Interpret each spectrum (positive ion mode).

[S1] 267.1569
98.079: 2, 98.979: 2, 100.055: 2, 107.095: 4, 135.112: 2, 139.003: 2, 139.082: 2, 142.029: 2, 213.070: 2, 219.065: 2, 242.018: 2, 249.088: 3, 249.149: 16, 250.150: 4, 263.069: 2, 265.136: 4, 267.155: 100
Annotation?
Composition C13H24NaO4+; not identified further. This scan alone may not settle the call. tR 3.2 min.

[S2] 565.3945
107.090: 3, 116.095: 3, 158.098: 6 (C11H12N+), 161.140: 3 (C6H17N4O+), 175.119: 19 (C6H15N4O2+), 494.330: 5, 511.247: 3, 547.385: 6 (C30H51N4O5+), 565.390: 100 (C30H53N4O6+ (precursor))
Which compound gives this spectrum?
Likely Arg-CA, CC(CCC(=O)NC(CCCNC(=N)N)C(=O)O)C1CCC2C3C(O)CC4CC(O)CCC4(C)C3CC(O)C12C or a close isomer (C30H52N4O6, [M+H]+). Class: Steroids and steroid derivatives. Estimated probability 0.85. tR 3.6 min.
Ranked candidates for C30H52N4O6 [M+H]+: Arg-CA, CC(CCC(=O)NC(CCCNC(=N)N)C(=O)O)C1CCC2C3C(O)CC4CC(O)CCC4(C)C3CC(O)C12C: 0.25; CC(CCC(=O)NC(N)=NCCCC(N)C(=O)O)C1CCC2C3C(O)CC4CC(O)CCC4(C)C3CC(O)C12C: 0.17; none of these: 0.58

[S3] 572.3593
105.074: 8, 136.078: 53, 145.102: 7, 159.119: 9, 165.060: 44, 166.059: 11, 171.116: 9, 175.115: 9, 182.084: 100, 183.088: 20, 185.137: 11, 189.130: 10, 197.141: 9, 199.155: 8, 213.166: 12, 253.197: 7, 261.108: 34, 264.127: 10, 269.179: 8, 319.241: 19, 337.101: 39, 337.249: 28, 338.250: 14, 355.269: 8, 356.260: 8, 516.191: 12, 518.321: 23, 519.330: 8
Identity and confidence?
Composition C33H50NO7+; not identified further. Much of the strong signal is not assigned to this ion. tR 4.3 min.

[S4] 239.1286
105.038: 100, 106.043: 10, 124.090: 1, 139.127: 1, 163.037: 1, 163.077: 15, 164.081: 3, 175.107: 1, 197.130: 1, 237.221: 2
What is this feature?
Composition C13H19O4+; not identified further. This scan alone may not settle the call. Much of the strong signal is not assigned to this ion. tR 4.4 min.

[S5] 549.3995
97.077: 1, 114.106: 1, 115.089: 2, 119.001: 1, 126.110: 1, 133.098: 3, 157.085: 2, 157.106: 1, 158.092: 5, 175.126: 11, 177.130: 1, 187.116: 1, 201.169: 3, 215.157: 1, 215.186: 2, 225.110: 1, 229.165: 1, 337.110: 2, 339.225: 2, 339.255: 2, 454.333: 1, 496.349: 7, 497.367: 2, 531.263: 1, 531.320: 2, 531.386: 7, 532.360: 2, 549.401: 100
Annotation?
Neutral losses: H2O to 531.386. Low-mass fragments fit 97.077 C5H9N2+. Formula: undetermined. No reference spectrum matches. tR 4.4 min.

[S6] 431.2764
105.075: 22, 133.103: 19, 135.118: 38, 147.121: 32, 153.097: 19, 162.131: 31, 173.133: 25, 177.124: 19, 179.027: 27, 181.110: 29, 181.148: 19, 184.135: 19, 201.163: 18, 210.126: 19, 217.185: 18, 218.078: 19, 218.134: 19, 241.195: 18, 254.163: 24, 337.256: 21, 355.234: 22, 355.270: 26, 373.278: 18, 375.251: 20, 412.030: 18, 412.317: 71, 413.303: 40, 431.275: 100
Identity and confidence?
Composition C24H40NaO5+; not identified further. Another ion of the same compound would help confirm this. tR 4.5 min.

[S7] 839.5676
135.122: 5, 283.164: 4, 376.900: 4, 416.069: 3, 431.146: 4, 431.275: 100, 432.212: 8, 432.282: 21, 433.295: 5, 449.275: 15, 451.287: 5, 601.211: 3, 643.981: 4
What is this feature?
Ion formula probably C48H80NaO10+. Estimated probability 0.60. tR 4.5 min.

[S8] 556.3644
119.089: 6, 135.120: 7, 136.076: 23 (C8H10NO+), 159.117: 6 (C12H15+), 161.131: 7 (C12H17+), 165.057: 35, 175.153: 10, 178.123: 5 (C11H16NO+), 182.083: 100, 183.083: 8, 189.147: 5 (C10H21O3+), 190.167: 8, 201.155: 10, 202.175: 6, 213.164: 10 (C16H21+), 215.179: 10 (C16H23+), 227.183: 8, 229.160: 10 (C16H21O+), 254.184: 6, 264.111: 8, 321.258: 17 (C24H33+), 339.235: 9, 339.271: 16 (C24H35O+), 340.274: 11, 474.333: 5, 520.343: 21 (C33H46NO4+), 521.324: 9 (C33H45O5+), 521.360: 8
Annotation?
Ion formula probably C33H50NO6+. Class: Steroids and steroid derivatives. Estimated probability 0.77. tR 5.2 min.

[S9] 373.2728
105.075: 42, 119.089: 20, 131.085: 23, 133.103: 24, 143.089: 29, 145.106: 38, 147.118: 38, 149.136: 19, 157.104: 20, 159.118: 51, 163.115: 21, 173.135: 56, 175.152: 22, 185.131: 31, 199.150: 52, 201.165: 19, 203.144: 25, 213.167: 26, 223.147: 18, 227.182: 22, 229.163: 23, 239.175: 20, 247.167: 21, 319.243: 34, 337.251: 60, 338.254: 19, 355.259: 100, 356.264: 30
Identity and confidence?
Composition C24H37O3+; not identified further. Possibly formed in the source. Much of the strong signal is not assigned to this ion. tR 5.3 min.

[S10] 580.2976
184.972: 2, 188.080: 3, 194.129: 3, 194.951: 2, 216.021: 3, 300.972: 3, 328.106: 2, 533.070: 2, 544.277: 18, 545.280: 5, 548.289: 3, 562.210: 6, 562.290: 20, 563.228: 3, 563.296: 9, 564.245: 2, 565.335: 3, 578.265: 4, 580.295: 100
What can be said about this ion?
Neutral losses: H2O to 562.290, 2 H2O to 544.277. Formula: undetermined. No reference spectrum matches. tR 5.5 min.

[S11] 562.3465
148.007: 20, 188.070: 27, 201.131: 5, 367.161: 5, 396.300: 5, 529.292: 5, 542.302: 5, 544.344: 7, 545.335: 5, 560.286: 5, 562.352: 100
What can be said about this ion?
Ion formula probably C33H49NNaO5+. This scan alone may not settle the call. tR 5.8 min.

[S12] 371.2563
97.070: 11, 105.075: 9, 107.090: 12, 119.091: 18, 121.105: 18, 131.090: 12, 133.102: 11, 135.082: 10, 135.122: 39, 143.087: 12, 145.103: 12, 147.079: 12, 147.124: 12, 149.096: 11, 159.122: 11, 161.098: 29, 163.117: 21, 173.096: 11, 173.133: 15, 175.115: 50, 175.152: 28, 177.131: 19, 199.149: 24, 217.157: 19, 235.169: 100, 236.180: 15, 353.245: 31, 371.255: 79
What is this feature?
Composition C24H35O3+; not identified further. This scan alone may not settle the call. Much of the strong signal is not assigned to this ion. tR 6.1 min.

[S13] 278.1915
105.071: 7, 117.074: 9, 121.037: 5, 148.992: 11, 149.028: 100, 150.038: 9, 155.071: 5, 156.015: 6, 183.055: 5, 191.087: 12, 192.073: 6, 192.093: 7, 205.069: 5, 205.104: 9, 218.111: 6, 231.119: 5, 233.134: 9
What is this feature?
Composition C20H24N+; not identified further. Much of the strong signal is not assigned to this ion. tR 6.3 min.

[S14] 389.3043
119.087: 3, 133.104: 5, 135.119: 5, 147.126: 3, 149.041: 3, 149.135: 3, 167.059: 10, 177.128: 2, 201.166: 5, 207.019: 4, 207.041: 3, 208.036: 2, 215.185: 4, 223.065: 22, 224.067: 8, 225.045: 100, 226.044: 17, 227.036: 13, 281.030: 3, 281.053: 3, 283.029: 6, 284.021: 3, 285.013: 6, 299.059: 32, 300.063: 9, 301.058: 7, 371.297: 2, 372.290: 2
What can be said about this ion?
Reads as siloxane background ion. Estimated probability 0.95. tR 6.4 min.

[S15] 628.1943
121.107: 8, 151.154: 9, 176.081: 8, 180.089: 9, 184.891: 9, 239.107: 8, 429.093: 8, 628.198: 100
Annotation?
Reads as siloxane background ion. This scan alone may not settle the call. Estimated probability 0.93. tR 8.4 min.

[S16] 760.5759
184.076: 100 (C12H10NO+), 185.078: 5, 200.951: 4, 216.896: 5, 216.928: 8, 218.917: 6, 226.957: 9, 308.314: 4, 352.779: 3, 352.898: 4, 362.937: 4, 423.237: 3, 525.400: 3
Identity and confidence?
Probably PC 34:1, C42H82NO8P, as [M+H]+. This scan alone may not settle the call. Estimated probability 0.81. tR 9.0 min.

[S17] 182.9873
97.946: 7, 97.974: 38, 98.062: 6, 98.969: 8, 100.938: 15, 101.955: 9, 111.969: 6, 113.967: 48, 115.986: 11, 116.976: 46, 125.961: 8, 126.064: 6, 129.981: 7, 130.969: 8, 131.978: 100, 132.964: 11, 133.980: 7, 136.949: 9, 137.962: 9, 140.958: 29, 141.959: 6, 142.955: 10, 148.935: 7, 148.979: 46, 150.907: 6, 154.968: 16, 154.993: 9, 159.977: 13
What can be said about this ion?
Reads as inorganic or metal-containing ion. This scan alone may not settle the call. Estimated probability 0.74. tR 12.5 min.

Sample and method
Source given for the study: animalia
Mass spectrometer: maXis
Preparation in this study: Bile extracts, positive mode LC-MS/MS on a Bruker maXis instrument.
Method: positive mode LC-MS/MS, maXis
Material: bile
Project: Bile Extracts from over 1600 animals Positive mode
